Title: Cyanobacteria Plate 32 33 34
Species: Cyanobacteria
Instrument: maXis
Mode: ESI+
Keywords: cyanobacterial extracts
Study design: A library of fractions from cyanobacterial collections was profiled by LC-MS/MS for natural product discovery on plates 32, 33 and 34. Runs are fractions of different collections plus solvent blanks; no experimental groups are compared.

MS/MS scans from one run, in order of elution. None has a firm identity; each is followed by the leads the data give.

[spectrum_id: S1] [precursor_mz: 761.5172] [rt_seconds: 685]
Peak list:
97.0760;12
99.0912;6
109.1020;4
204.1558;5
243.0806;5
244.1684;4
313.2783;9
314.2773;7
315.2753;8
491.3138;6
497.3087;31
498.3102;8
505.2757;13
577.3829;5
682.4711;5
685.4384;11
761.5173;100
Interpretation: Low-mass fragments fit 109.1020 C8H13+, 99.0912 C5H11N2+, 97.0760 C5H9N2+. No formula scored well. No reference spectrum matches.

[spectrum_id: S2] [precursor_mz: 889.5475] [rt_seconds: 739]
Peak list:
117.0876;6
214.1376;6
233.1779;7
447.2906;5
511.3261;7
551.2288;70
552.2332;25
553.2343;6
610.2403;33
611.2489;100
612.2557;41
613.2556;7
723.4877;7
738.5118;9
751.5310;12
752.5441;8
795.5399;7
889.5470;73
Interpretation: Ion C54H73N4O7+, likely [M+H]+ of C54H72N4O7; structure open. Likely class: Tetrapyrroles and derivatives. (p = 0.88).
Fragment ions: 447.2906 = C30H39O3+; 511.3261 = C29H43N4O4+; 551.2288 = C32H31N4O5+; 610.2403 = C34H34N4O7+•; 611.2489 = C34H35N4O7+; 612.2557 = C34H36N4O7+•; 752.5441 = C53H70NO2+; 889.5470 = C54H73N4O7+ (precursor)

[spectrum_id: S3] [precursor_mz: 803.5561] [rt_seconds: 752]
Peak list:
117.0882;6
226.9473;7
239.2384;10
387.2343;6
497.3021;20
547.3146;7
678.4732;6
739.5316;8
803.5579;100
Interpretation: A weak lead: PS 36:3, C42H76NO10P, [M+NH4]+. (p = 0.57).
Fragment ions: 239.2384 = C16H31O+; 497.3021 = C27H46O6P+; 547.3146 = C26H48N2O8P+; 678.4732 = C35H69NO9P+; 803.5579 = C42H80N2O10P+ (precursor)
